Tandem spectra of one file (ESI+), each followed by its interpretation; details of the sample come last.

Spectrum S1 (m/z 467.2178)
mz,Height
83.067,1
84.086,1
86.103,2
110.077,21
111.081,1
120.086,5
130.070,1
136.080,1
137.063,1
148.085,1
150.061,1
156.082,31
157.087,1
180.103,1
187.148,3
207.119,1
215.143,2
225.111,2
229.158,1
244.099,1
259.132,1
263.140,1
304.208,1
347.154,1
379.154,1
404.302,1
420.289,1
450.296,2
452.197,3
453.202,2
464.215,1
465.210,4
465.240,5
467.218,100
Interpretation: Tentative composition C24H32N2NaO6+. Another ion of the same compound would help confirm this. Retention 4.0 min.

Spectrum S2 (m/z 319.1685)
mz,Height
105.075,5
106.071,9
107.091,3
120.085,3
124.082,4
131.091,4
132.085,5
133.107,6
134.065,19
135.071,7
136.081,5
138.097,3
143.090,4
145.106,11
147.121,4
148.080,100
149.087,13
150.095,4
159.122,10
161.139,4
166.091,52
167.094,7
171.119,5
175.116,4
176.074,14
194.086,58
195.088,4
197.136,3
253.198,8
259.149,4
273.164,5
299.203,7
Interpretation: The ion is C17H23N2O4+. This scan alone may not settle the call. Some main peaks are unassigned, so the spectrum may be mixed. Retention 4.1 min.

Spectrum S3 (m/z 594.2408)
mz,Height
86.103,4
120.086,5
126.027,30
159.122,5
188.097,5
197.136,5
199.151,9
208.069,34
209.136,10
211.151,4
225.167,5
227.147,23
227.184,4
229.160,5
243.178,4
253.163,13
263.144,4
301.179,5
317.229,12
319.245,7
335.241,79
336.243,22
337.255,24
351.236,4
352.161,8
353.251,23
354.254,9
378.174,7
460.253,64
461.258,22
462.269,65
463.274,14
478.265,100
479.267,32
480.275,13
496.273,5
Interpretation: Ion C26H44NO10S2+, likely [M+H]+ of C26H43NO10S2; structure open. (p = 0.85). Retention 4.1 min.
Chance of each structure for C26H43NO10S2 [M+H]+: CC(CCC(=O)NCCS(=O)(=O)O)C1CCC2C3C(=O)CC4CC(OS(=O)(=O)O)CCC4(C)C3CC(O)C12C (in silico), p=0.04; CC(CCC(=O)NCCS(=O)(=O)O)C1CCC2C3C(OS(=O)(=O)O)CC4CC(=O)CCC4(C)C3CC(O)C12C (in silico), p=0.03; CC(CCC(=O)NCCS(=O)(=O)O)C1CCC2C3C(O)CC4CC(=O)CCC4(C)C3CC(OS(=O)(=O)O)C12C (in silico), p=0.03; not listed, p=0.90
Fragment ions: 159.122: C9H19S+; 197.136: C12H21S+; 209.136: C13H21S+; 227.147: C13H23OS+; 227.184: C14H27S+; 229.160: C16H21O+; 253.163: C15H25OS+; 263.144: C19H19O+; 337.255: C24H33O+; 378.174: C20H28NO4S+

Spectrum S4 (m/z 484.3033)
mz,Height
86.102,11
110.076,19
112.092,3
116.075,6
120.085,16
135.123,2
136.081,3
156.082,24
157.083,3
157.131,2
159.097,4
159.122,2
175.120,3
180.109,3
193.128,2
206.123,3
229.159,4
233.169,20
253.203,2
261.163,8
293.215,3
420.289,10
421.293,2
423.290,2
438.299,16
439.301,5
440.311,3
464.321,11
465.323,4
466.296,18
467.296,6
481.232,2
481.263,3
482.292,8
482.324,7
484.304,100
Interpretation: Losses from the precursor: H2O to 466.296, CO2 to 440.311, CH2O2 to 438.299, CH2O2 + H2O to 420.289. Small ions: 156.082 C11H10N+. No formula scored well. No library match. Retention 4.1 min.

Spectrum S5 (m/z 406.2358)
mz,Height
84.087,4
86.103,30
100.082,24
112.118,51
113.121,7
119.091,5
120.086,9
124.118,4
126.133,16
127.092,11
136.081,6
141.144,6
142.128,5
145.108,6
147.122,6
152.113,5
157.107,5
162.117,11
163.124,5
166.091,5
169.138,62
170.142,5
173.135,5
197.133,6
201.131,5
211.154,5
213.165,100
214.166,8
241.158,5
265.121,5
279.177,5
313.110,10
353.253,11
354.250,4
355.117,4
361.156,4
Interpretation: Tentative composition C21H32N3O5+. This scan alone may not settle the call. Some main peaks are unassigned, so the spectrum may be mixed. Retention 4.1 min.

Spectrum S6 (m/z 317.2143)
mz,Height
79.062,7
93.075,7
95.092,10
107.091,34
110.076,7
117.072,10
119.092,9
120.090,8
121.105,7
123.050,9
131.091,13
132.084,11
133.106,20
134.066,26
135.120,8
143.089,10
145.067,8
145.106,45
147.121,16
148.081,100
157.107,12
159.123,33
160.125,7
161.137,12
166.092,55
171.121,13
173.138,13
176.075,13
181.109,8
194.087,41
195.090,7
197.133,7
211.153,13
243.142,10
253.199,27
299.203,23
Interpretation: Losses from the precursor: H2O to 299.203, CH2O2 + H2O to 253.199. No formula scored well. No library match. Retention 4.1 min.

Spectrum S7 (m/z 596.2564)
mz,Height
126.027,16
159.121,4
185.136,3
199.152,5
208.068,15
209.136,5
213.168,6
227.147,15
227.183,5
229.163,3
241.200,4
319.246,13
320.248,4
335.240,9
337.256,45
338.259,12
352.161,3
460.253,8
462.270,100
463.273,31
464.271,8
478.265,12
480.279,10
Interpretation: Tentatively 3-Sulfocholyltaurine, CC(CCC(=O)NCCS(=O)(=O)O)C1CCC2C3C(O)CC4CC(OS(=O)(=O)O)CCC4(C)C3CC(O)C12C or a related isomer (C26H45NO10S2, [M+H]+). Likely class: Steroids and steroid derivatives. (p = 0.52). Retention 4.1 min.
Chance of each structure for C26H45NO10S2 [M+H]+: 3-Sulfocholyltaurine, CC(CCC(=O)NCCS(=O)(=O)O)C1CCC2C3C(O)CC4CC(OS(=O)(=O)O)CCC4(C)C3CC(O)C12C, p=0.40; CC(CCC(=O)NCCS(=O)(=O)O)C1CCC2C3C(OS(=O)(=O)O)CC4CC(O)CCC4(C)C3CC(O)C12C, p=0.13; CC(CCC(=O)NCCS(=O)(=O)O)C1CCC2C3C(OS(=O)(=O)O)C(O)C4CC(O)CCC4(C)C3CCC12C, p=0.06; not listed, p=0.41
Fragment ions: 159.121: C9H19S+; 199.152: C12H23S+; 209.136: C13H21S+; 213.168: C13H25S+; 227.147: C13H23OS+; 227.183: C14H27S+; 460.253: C22H38NO9+

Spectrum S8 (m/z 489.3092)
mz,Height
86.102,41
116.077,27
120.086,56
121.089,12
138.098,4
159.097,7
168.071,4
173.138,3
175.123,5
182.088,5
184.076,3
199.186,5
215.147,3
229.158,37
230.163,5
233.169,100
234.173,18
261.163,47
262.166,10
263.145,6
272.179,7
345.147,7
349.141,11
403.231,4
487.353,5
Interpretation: Ion C26H41N4O5+, likely [M+H]+ of C26H40N4O5; structure open. Retention 4.1 min.

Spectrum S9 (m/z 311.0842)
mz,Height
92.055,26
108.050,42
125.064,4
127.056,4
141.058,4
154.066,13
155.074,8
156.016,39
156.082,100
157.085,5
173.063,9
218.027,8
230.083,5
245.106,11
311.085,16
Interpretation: [M+H]+ of C12H14N4O4S, probably Sulfadimethoxine, COc1cc(NS(=O)(=O)c2ccc(N)cc2)nc(OC)n1. (p = 0.77). Retention 4.1 min.
Chance of each structure for C12H14N4O4S [M+H]+: Sulfadimethoxine, COc1cc(NS(=O)(=O)c2ccc(N)cc2)nc(OC)n1, p=0.77; sulphamoprine, COc1cc(OC)nc(NS(=O)(=O)c2ccc(N)cc2)n1, p=0.09; Sulfadoxine, COc1ncnc(NS(=O)(=O)c2ccc(N)cc2)c1OC, p=0.05; not listed, p=0.09
Fragment ions: 108.050: C3H10NOS+; 127.056: C10H7+; 156.082: C11H10N+; 173.063: C8H13O2S+; 218.027: C11H8NO2S+; 245.106: C12H13N4O2+; 311.085: C12H15N4O4S+ (precursor)

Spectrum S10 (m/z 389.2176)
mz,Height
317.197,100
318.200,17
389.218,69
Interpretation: Tentative composition C17H34NaO8+. (p = 0.80). Retention 4.2 min.
Chance of each structure for C17H34O8 [M+Na]+: CCCCOCCOCCOCCOCCOCCOCCC(=O)O, p=0.37; not listed, p=0.63

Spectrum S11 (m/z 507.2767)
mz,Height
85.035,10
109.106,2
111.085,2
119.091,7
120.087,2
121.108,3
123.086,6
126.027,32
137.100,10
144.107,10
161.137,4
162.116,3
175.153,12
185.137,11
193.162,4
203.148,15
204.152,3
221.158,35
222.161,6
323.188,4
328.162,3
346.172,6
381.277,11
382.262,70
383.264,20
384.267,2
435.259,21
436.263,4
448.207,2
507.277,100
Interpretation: Tentative composition C23H43N2O8S+. (p = 0.51). Retention 4.2 min.
Fragment ions: 119.091: C6H15S+; 161.137: C9H21S+; 185.137: C11H21S+; 203.148: C11H23OS+; 221.158: C11H25O2S+; 328.162: C16H26NO4S+; 346.172: C16H28NO5S+; 507.277: C23H43N2O8S+ (precursor)

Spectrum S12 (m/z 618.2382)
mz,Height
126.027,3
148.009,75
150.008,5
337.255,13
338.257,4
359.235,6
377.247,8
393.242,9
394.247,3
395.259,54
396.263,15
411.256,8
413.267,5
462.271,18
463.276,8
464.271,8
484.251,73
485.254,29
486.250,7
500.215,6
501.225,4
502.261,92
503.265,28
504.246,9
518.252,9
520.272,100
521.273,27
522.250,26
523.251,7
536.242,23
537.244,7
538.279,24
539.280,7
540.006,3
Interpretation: Tentatively 3-Sulfocholyltaurine, CC(CCC(=O)NCCS(=O)(=O)O)C1CCC2C3C(O)CC4CC(OS(=O)(=O)O)CCC4(C)C3CC(O)C12C or a related isomer (C26H45NO10S2, [M+Na]+). (p = 0.51). Retention 4.2 min.
Chance of each structure for C26H45NO10S2 [M+Na]+: 3-Sulfocholyltaurine, CC(CCC(=O)NCCS(=O)(=O)O)C1CCC2C3C(O)CC4CC(OS(=O)(=O)O)CCC4(C)C3CC(O)C12C, p=0.13; CC(CCC(=O)NCCS(=O)(=O)O)C1CCC2C3C(OS(=O)(=O)O)CC4CC(O)CCC4(C)C3CC(O)C12C, p=0.09; CC(CCC(=O)NCCS(=O)(=O)O)C1CCC2C3C(OS(=O)(=O)O)C(O)C4CC(O)CCC4(C)C3CCC12C, p=0.07; not listed, p=0.71
Fragment ions: 413.267: C24H38NaO4+; 520.272: C26H43NNaO6S+; 536.242: C24H42NO8S2+

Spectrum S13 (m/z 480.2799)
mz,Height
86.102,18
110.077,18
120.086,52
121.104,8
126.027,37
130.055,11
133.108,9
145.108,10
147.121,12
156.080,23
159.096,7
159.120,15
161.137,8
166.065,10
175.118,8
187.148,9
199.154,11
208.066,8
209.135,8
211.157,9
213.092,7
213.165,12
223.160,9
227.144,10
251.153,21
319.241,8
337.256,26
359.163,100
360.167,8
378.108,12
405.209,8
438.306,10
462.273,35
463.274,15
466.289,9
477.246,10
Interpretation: Tentative composition C26H42NO5S+. (p = 0.51). Retention 4.2 min.
Chance of each structure for C26H45NO7S [M+H-2H2O]+: taurohyocholic acid, CC(CCC(=O)NCCS(=O)(=O)O)C1CCC2C3C(O)C(O)C4CC(O)CCC4(C)C3CCC12C, p=0.07; Taurocholic acid, CC(CCC(=O)NCCS(=O)(=O)O)C1CCC2C3C(O)CC4CC(O)CCC4(C)C3CC(O)C12C, p=0.04; not listed, p=0.89
Fragment ions: 120.086: C5H14NS+; 147.121: C8H19S+; 159.120: C9H19S+; 161.137: C9H21S+; 166.065: C12H8N+; 187.148: C14H19+; 199.154: C12H23S+; 208.066: C7H14NO4S+; 209.135: C16H17+; 213.092: C14H13O2+; 213.165: C16H21+; 227.144: C16H19O+; 405.209: C23H33O4S+; 462.273: C26H40NO4S+

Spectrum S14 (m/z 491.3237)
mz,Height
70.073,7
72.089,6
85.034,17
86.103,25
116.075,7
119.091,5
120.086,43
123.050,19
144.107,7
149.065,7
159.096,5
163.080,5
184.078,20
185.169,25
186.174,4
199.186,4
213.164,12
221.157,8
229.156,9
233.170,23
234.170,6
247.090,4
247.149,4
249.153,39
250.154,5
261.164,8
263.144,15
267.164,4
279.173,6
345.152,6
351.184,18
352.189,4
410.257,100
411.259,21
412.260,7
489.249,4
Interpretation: Ion C26H43N4O5+, likely [M+H]+ of C26H42N4O5; structure open. (p = 0.75). Retention 4.2 min.
Fragment ions: 184.078: C12H10NO+; 213.164: C16H21+; 221.157: C14H21O2+; 229.156: C11H21N2O3+; 261.164: C20H21+; 263.144: C19H19O+; 279.173: C15H23N2O3+

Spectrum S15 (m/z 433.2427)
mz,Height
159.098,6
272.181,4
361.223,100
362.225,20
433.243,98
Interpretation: Ion C19H38NaO9+, likely [M+Na]+ of C19H38O9; structure open. (p = 0.71). Retention 4.2 min.
Chance of each structure for C19H38O9 [M+Na]+: CCCCOCCOCCOCCOCCOCCOCCOCCC(=O)O, p=0.23; not listed, p=0.77

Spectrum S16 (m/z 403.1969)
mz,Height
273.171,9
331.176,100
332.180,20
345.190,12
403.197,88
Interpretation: Ion C17H32NaO9+, likely [M+Na]+ of C17H32O9; structure open. (p = 0.81). Retention 4.3 min.
Chance of each structure for C17H32O9 [M+Na]+: C=CCOCCOCCOCCOCCOCCOCCOCC(=O)O, p=0.21; C=COCCOCCOCCOCCOCCOCCOCCC(=O)O, p=0.13; C=CC(=O)OCCOCCOCCOCCOCCOCCOCCO, p=0.04; not listed, p=0.62

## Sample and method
Species: Mus musculus
Instrument: impact
Study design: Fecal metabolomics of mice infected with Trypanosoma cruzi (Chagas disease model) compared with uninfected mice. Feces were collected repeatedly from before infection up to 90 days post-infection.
Material: feces
Treatment: Trypanosoma cruzi infection (CL+Luc)
Method: LC-MS C18 positive ESI, maXis Impact
Time: day 21 post-infection
Extract: 50% methanol
Health: Chagas disease (infected)
Infection phase: post
Latitude and longitude as deposited: 32.84 N, 117.26 W
Keywords: Chagas, fecal, Trypanosoma cruzi
